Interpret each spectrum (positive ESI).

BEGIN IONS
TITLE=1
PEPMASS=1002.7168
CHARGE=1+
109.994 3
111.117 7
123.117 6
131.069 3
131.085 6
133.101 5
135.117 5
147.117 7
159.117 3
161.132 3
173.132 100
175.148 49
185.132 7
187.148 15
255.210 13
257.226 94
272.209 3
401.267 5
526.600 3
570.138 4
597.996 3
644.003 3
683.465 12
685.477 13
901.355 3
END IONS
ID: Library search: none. No formula scored well. Fragments with one fitting formula: 173.132 C13H17+, 147.117 C11H15+, 111.117 C8H15+. Retention time: 591 s.

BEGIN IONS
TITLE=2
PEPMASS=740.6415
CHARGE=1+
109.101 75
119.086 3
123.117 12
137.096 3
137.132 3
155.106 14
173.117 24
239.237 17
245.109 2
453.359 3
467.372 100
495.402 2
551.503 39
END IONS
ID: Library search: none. No formula scored well. Fragments with one fitting formula: 173.117 C9H17O3+, 155.106 C9H15O2+, 109.101 C8H13+. Retention time: 596 s.

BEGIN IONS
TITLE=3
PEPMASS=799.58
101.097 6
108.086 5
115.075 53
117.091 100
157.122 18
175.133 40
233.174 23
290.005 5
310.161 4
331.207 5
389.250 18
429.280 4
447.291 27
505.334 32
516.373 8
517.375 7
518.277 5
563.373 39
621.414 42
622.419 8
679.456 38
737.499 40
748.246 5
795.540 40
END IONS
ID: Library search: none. No formula scored well. Fragments with one fitting formula: 117.091 C6H13O2+, 115.075 C6H11O2+, 101.097 C6H13O+. Retention time: 597 s.

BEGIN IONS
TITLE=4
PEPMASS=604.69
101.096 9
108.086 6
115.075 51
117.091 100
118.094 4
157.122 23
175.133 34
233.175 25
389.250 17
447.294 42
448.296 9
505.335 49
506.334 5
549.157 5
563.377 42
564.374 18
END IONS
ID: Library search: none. No formula scored well. Fragments with one fitting formula: 157.122 C9H17O2+, 117.091 C6H13O2+, 115.075 C6H11O2+. Retention time: 600 s.

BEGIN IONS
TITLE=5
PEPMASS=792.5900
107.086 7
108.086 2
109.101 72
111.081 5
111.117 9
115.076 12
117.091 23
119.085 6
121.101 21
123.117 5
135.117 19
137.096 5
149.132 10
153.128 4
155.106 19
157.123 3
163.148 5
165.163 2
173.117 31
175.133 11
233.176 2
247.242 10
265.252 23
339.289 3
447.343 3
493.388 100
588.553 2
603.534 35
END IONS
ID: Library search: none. No formula scored well. Fragments with one fitting formula: 173.117 C9H17O3+, 117.091 C6H13O2+, 109.101 C8H13+. Retention time: 602 s.

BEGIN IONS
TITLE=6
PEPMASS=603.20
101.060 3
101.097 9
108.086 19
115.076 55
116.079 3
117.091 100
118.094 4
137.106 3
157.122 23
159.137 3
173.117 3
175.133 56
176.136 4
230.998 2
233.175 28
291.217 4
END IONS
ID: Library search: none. No formula scored well. Fragments with one fitting formula: 157.122 C9H17O2+, 117.091 C6H13O2+, 115.076 C6H11O2+. Retention time: 602 s.

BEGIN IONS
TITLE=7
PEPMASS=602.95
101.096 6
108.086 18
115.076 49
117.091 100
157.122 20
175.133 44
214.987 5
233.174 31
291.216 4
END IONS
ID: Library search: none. No formula scored well. Fragments with one fitting formula: 157.122 C9H17O2+, 117.091 C6H13O2+, 115.076 C6H11O2+. Retention time: 603 s.

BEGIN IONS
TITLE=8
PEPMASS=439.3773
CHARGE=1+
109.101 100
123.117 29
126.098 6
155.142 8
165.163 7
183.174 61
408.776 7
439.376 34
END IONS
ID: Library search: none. No formula scored well. Fragments with one fitting formula: 123.117 C9H15+, 109.101 C8H13+. Retention time: 606 s.

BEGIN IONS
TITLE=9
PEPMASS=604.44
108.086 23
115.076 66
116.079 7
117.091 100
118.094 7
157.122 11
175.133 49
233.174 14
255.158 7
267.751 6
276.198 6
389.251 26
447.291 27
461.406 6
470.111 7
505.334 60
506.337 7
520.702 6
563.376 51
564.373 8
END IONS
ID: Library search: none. No formula scored well. Fragments with one fitting formula: 157.122 C9H17O2+, 117.091 C6H13O2+, 115.076 C6H11O2+. Retention time: 606 s.

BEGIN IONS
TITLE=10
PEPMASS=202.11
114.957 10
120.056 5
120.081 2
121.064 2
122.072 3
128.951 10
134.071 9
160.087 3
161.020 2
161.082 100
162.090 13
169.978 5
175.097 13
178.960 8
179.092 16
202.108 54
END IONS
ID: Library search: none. No formula scored well. Fragments with one fitting formula: 161.082 C8H9N4+, 134.071 C7H8N3+. Retention time: 615 s.

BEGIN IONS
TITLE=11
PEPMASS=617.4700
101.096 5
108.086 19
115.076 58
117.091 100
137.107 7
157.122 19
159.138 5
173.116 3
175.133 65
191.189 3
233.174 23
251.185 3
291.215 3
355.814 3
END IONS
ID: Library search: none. No formula scored well. Fragments with one fitting formula: 157.122 C9H17O2+, 117.091 C6H13O2+, 115.076 C6H11O2+. Retention time: 621 s.

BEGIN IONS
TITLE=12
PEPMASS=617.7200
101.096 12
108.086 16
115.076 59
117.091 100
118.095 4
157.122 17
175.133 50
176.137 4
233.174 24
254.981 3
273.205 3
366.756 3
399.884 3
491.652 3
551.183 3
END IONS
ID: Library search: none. No formula scored well. Fragments with one fitting formula: 157.122 C9H17O2+, 117.091 C6H13O2+, 115.076 C6H11O2+. Retention time: 621 s.

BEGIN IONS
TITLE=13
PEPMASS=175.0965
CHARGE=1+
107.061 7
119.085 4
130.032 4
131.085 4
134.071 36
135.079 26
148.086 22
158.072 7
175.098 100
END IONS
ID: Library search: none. No formula scored well. Fragments with one fitting formula: 148.086 C8H10N3+, 134.071 C7H8N3+, 107.061 C6H7N2+. Retention time: 627 s.

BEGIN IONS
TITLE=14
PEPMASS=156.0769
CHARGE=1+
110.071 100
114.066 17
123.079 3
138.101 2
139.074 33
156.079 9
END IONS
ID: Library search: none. No formula scored well. Retention time: 631 s.

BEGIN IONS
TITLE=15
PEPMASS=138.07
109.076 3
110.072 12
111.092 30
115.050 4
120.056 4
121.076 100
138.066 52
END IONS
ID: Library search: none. No formula scored well. Retention time: 648 s.

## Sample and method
Organisms in the study include: Homo sapiens, Felis catus
MS platform: qExactive
Study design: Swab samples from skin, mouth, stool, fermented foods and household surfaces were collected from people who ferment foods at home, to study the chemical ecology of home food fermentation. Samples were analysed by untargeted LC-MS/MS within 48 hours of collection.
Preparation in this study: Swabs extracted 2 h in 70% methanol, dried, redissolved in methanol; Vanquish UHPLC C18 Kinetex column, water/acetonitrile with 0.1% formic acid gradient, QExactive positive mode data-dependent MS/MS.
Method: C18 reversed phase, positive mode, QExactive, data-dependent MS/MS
Extract: 70% methanol swab extract
Study: Fermentation Festival Samples GNPS
Repository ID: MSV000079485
